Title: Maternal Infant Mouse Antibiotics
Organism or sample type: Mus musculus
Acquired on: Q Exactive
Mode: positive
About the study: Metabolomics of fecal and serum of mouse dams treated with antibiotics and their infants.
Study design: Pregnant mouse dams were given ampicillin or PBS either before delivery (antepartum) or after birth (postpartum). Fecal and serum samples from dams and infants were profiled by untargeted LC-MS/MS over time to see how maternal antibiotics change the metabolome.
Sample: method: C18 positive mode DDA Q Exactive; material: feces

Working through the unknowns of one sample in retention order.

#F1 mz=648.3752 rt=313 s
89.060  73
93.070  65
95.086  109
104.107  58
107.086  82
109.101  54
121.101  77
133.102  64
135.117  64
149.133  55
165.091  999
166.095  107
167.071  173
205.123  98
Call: C35H54NO10+; most likely C35H50O10 as [M+NH4]+. No structure assigned. Estimated probability 0.90.
Peak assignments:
205.123 C13H17O2+
167.071 C9H11O3+
165.091 C10H13O2+
149.133 C11H17+
135.117 C10H15+
133.102 C10H13+
121.101 C9H13+
109.101 C8H13+
107.086 C8H11+
95.086 C7H11+
93.070 C7H9+

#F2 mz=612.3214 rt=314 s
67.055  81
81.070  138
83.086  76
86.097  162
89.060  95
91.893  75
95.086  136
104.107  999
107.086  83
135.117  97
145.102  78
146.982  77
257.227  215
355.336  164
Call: Tentative composition C31H50NO9S+. Another ion of the same compound would help confirm this. Estimated probability 0.55.
Peak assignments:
355.336 C26H43+
257.227 C19H29+
145.102 C11H13+
135.117 C10H15+
107.086 C8H11+
104.107 C5H14NO+
95.086 C7H11+
86.097 C5H12N+
83.086 C6H11+
81.070 C6H9+
67.055 C5H7+

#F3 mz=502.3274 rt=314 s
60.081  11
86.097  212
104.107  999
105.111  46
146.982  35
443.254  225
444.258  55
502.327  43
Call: C24H50NNaO6P+; most likely C24H50NO6P as [M+Na]+. No structure assigned. Class: Glycerophospholipids. Estimated probability 1.00.
Peak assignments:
502.327 C24H50NNaO6P+ precursor
443.254 C21H41NaO6P+ (C3H9N lost)
104.107 C5H14NO+
86.097 C5H12N+

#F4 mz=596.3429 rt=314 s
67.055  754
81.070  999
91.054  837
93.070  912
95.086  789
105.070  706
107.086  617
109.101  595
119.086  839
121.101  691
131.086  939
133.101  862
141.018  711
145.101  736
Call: By mass alone: 145.101 C11H13+, 141.018 C6H5O4+, 133.101 C10H13+, 131.086 C10H11+, 121.101 C9H13+, 119.086 C9H11+, 109.101 C8H13+, 107.086 C8H11+, 105.070 C8H9+, 95.086 C7H11+, 93.070 C7H9+, 91.054 C7H7+, 81.070 C6H9+, 67.055 C5H7+. Formula candidates: C31H50NO10+, score 0.45.

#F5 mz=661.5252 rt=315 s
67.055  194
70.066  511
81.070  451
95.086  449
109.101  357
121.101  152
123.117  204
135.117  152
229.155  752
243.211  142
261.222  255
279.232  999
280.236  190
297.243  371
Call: By mass alone: 135.117 C10H15+, 123.117 C9H15+, 121.101 C9H13+, 109.101 C8H13+, 95.086 C7H11+, 81.070 C6H9+, 70.066 C4H8N+, 67.055 C5H7+.

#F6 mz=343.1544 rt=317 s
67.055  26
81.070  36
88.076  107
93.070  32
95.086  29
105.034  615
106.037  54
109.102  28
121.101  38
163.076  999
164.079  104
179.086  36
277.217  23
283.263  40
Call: [M+H]+ of C20H22O5; best candidate, uncertain: Di(propylene glycol) dibenzoate, CC(COCC(C)OC(=O)c1ccccc1)OC(=O)c1ccccc1. Class: Benzene and substituted derivatives. Estimated probability 0.59.
Candidates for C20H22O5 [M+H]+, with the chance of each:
Di(propylene glycol) dibenzoate, CC(COCC(C)OC(=O)c1ccccc1)OC(=O)c1ccccc1, p=0.59
2-(2-benzoyloxypropoxy)propyl benzoate, CC(COC(=O)c1ccccc1)OCC(C)OC(=O)c1ccccc1, p=0.11
3-(3-benzoyloxypropoxy)propyl benzoate, O=C(OCCCOCCCOC(=O)c1ccccc1)c1ccccc1, p=0.10
2-(1-benzoyloxypropan-2-yloxy)propyl benzoate, CC(COC(=O)c1ccccc1)OC(C)COC(=O)c1ccccc1, p=0.09
other, p=0.11
Peak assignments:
163.076 C10H11O2+
105.034 C7H5O+

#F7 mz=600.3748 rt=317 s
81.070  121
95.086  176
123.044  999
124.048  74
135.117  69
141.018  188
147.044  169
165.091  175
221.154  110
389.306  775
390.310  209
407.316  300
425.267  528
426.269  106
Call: C31H54NO10+; most likely C31H50O10 as [M+NH4]+. No structure assigned. A better scan would help confirm this. Estimated probability 0.88.
Peak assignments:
407.316 C25H43O4+
389.306 C25H41O3+
221.154 C14H21O2+
165.091 C10H13O2+
147.044 C9H7O2+
141.018 C6H5O4+
135.117 C10H15+
123.044 C7H7O2+
95.086 C7H11+
81.070 C6H9+

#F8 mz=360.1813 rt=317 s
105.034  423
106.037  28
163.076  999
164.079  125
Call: [M+NH4]+ of C20H22O5; best candidate, uncertain: Di(propylene glycol) dibenzoate, CC(COCC(C)OC(=O)c1ccccc1)OC(=O)c1ccccc1. Class: Benzene and substituted derivatives. Estimated probability 0.63.
Candidates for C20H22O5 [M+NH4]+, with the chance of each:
Di(propylene glycol) dibenzoate, CC(COCC(C)OC(=O)c1ccccc1)OC(=O)c1ccccc1, p=0.63
2-(2-benzoyloxypropoxy)propyl benzoate, CC(COC(=O)c1ccccc1)OCC(C)OC(=O)c1ccccc1, p=0.14
2-(1-benzoyloxypropan-2-yloxy)propyl benzoate, CC(COC(=O)c1ccccc1)OC(C)COC(=O)c1ccccc1, p=0.06
3-(3-benzoyloxypropoxy)propyl benzoate, O=C(OCCCOCCCOC(=O)c1ccccc1)c1ccccc1, p=0.04
other, p=0.13
Peak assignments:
163.076 C10H11O2+
105.034 C7H5O+

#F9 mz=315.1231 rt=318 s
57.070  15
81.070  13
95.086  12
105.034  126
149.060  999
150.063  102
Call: [M+H]+ of C18H18O5, probably Diethylene glycol dibenzoate, O=C(OCCOCCOC(=O)c1ccccc1)c1ccccc1. Estimated probability 0.84.
Candidates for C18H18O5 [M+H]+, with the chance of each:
Diethylene glycol dibenzoate, O=C(OCCOCCOC(=O)c1ccccc1)c1ccccc1, p=0.84
other, p=0.16
Peak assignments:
149.060 C9H9O2+ (*CCOC(=O)c1ccccc1)
105.034 C7H5O+ benzoyl

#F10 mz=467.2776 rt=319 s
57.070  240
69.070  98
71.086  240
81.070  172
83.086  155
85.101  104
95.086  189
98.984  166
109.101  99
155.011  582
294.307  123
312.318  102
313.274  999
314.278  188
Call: Tentative composition C22H44O8P+. Estimated probability 0.68.
Peak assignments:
313.274 C19H37O3+
155.011 C3H8O5P+
109.101 C8H13+
98.984 H4O4P+
95.086 C7H11+
85.101 C6H13+
83.086 C6H11+
81.070 C6H9+
71.086 C5H11+
69.070 C5H9+
57.070 C4H9+

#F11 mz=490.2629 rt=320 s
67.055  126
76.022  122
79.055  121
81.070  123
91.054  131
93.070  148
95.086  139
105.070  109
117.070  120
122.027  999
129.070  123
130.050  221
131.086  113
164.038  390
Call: Formula candidates: C27H40NO5S+, score 0.85. Under C27H40NO5S+: fragment formulas: 164.038 C5H10NO3S+, 131.086 C10H11+, 130.050 C5H8NO3+, 129.070 C10H9+, 122.027 C3H8NO2S+, 117.070 C9H9+, 105.070 C8H9+, 95.086 C7H11+, 93.070 C7H9+, 91.054 C7H7+, 81.070 C6H9+, 79.055 C6H7+, 76.022 C2H6NS+, 67.055 C5H7+.

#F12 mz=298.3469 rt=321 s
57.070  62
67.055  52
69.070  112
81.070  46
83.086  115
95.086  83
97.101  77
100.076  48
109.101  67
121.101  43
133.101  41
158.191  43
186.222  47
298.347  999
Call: Tentative composition C20H44N+.

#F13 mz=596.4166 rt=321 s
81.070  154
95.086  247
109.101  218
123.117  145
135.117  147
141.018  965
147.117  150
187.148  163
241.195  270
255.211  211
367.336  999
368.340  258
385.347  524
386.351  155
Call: C33H58NO8+; most likely C33H54O8 as [M+NH4]+. No structure assigned. Estimated probability 0.72.
Peak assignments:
385.347 C27H45O+
367.336 C27H43+
255.211 C19H27+
241.195 C18H25+
187.148 C14H19+
147.117 C11H15+
141.018 C6H5O4+
135.117 C10H15+
123.117 C9H15+
109.101 C8H13+
95.086 C7H11+
81.070 C6H9+

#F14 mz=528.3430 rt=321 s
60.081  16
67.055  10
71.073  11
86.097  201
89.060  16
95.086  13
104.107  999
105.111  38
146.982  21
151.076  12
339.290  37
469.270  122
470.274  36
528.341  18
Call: Probably LPC O-18:2, C26H52NO6P, as [M+Na]+. Estimated probability 0.82.
Peak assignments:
528.341 C26H52NNaO6P+ precursor
469.270 C23H43NaO6P+ (C3H9N lost)
104.107 C5H14NO+
86.097 C5H12N+

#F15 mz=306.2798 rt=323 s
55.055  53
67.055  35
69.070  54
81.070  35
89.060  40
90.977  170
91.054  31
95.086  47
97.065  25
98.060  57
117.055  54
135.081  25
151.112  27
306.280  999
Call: Tentative composition C20H36NO+. Estimated probability 0.70.
Peak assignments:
306.280 C20H36NO+ precursor
151.112 C10H15O+
135.081 C9H11O+
98.060 C5H8NO+
97.065 C6H9O+
95.086 C7H11+
91.054 C7H7+
81.070 C6H9+
69.070 C5H9+
67.055 C5H7+
55.055 C4H7+

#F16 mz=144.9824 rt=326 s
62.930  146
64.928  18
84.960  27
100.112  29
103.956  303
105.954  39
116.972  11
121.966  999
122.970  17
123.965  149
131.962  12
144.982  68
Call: Likely inorganic or metal-containing ion. Estimated probability 0.80.

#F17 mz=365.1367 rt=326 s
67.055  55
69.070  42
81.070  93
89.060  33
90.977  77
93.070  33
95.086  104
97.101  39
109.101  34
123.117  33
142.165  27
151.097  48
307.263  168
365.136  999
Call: C20H22NaO5+; most likely C20H22O5 as [M+Na]+. No structure assigned. A better scan would help confirm this. Estimated probability 0.71.
Peak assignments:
365.136 C20H22NaO5+ precursor
151.097 C6H15O4+
123.117 C9H15+
109.101 C8H13+
97.101 C7H13+
95.086 C7H11+
93.070 C7H9+
81.070 C6H9+
69.070 C5H9+
67.055 C5H7+

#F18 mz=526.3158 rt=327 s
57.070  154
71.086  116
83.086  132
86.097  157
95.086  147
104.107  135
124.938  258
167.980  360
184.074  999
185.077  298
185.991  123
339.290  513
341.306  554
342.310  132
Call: Probably LPS 18:0, C24H48NO9P, as [M+H]+. A better scan would help confirm this. Estimated probability 0.75.
Peak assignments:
341.306 C21H41O3+
339.290 C21H39O3+
184.074 C5H15NO4P+
104.107 C5H14NO+
95.086 C7H11+
86.097 C5H12N+
83.086 C6H11+
71.086 C5H11+
57.070 C4H9+

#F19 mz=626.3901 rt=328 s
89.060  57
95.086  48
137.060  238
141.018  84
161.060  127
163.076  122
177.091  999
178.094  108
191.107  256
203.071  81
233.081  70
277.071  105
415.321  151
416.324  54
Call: C33H56NO10+; most likely C33H52O10 as [M+NH4]+. No structure assigned. Estimated probability 0.71.
Peak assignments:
415.321 C27H43O3+
277.071 C14H13O6+
233.081 C13H13O4+
203.071 C12H11O3+
191.107 C12H15O2+
177.091 C11H13O2+
163.076 C10H11O2+
161.060 C10H9O2+
141.018 C6H5O4+
137.060 C8H9O2+
95.086 C7H11+
89.060 C4H9O2+

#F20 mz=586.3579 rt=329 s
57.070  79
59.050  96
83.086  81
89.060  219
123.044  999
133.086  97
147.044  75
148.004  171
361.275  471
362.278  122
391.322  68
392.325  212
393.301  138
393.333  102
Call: By mass alone: 133.086 C6H13O3+, 123.044 C7H7O2+, 89.060 C4H9O2+, 83.086 C6H11+, 59.050 C3H7O+, 57.070 C4H9+.

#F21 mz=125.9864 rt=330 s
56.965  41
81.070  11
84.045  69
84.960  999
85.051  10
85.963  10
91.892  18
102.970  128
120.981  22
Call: Probably not a sample metabolite as such: calcium adduct ion, CaC3H4NO2+. Estimated probability 0.65.

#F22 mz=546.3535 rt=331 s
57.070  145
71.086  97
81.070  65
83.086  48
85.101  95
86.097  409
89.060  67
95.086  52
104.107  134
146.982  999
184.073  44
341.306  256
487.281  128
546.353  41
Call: C26H54NNaO7P+; most likely C26H54NO7P as [M+Na]+. No structure assigned. Class: Glycerophospholipids. Estimated probability 0.98.
Peak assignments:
546.353 C26H54NNaO7P+ precursor
487.281 C23H45NaO7P+ (C3H9N lost)
341.306 C21H41O3+
146.982 C2H5NaO4P+
104.107 C5H14NO+
95.086 C7H11+
86.097 C5H12N+
85.101 C6H13+
83.086 C6H11+
81.070 C6H9+
71.086 C5H11+
57.070 C4H9+

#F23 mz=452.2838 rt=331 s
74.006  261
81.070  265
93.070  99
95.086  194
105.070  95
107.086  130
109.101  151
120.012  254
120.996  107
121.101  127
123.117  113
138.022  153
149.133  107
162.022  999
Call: [M+H]+ of C25H41NO4S; best candidate, uncertain: CC(=O)NC(CS(=O)CC=C(C)CCC=C(C)CCC=C(C)CCC=C(C)C)C(=O)O. Estimated probability 0.52.
Candidates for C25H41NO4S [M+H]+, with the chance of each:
CC(=O)NC(CS(=O)CC=C(C)CCC=C(C)CCC=C(C)CCC=C(C)C)C(=O)O, p=0.52
other, p=0.48
Peak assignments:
162.022 C5H8NO3S+
149.133 C11H17+
138.022 C3H8NO3S+
123.117 C9H15+
121.101 C9H13+
120.996 C3H5O3S+
120.012 C3H6NO2S+
109.101 C8H13+
107.086 C8H11+
105.070 C8H9+
95.086 C7H11+
93.070 C7H9+
81.070 C6H9+
74.006 C2H4NS+

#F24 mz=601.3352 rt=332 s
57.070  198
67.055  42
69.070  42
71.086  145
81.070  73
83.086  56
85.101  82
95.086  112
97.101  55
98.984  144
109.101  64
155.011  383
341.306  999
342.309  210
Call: Probably LPI 18:0, C27H53O12P, as [M+H]+. Estimated probability 0.73.
Peak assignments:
341.306 C21H41O3+
155.011 C3H8O5P+
109.101 C8H13+
98.984 H4O4P+
97.101 C7H13+
95.086 C7H11+
85.101 C6H13+
83.086 C6H11+
81.070 C6H9+
71.086 C5H11+
69.070 C5H9+
67.055 C5H7+
57.070 C4H9+

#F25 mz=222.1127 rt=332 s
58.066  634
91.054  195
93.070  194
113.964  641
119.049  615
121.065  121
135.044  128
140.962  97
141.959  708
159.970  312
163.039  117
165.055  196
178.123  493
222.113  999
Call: Tentative composition C12H16NO3+. Estimated probability 0.85.
Peak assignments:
222.113 C12H16NO3+ precursor
178.123 C11H16NO+ (CO2 lost)
165.055 C9H9O3+ (C3H7N lost)
163.039 C9H7O3+ (C3H9N lost)
135.044 C8H7O2+ (C4H9NO lost)
121.065 C8H9O+
119.049 C8H7O+
93.070 C7H9+
91.054 C7H7+
58.066 C3H8N+

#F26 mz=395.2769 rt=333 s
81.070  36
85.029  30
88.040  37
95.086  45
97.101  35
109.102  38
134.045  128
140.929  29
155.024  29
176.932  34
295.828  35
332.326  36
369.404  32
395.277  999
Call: By mass alone: 109.102 C8H13+, 97.101 C7H13+, 95.086 C7H11+, 88.040 C3H6NO2+, 85.029 C4H5O2+, 81.070 C6H9+.

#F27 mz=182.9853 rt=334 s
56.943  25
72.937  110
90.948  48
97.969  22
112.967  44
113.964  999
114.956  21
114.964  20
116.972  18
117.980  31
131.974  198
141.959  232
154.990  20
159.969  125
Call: Likely inorganic or metal-containing ion. Estimated probability 0.80.

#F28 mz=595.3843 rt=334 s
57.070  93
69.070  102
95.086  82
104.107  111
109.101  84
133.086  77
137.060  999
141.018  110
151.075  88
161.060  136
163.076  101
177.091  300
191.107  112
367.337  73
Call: Tentative composition C31H56NaO9+. Another ion of the same compound would help confirm this. Estimated probability 0.57.
Peak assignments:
191.107 C12H15O2+
177.091 C11H13O2+
163.076 C10H11O2+
161.060 C10H9O2+
151.075 C9H11O2+
141.018 C6H5O4+
137.060 C8H9O2+
109.101 C8H13+
95.086 C7H11+
69.070 C5H9+
57.070 C4H9+

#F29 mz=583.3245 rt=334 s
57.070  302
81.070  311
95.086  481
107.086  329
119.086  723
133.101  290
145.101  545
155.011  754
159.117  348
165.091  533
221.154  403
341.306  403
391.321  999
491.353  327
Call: Probably LPI 18:0, C27H53O12P, as [M+H-H2O]+. A better scan would help confirm this. Estimated probability 0.76.
Peak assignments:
391.321 C25H43O3+
341.306 C21H41O3+
221.154 C14H21O2+
165.091 C10H13O2+
159.117 C12H15+
155.011 C3H8O5P+
145.101 C11H13+
133.101 C10H13+
119.086 C9H11+
107.086 C8H11+
95.086 C7H11+
81.070 C6H9+
57.070 C4H9+
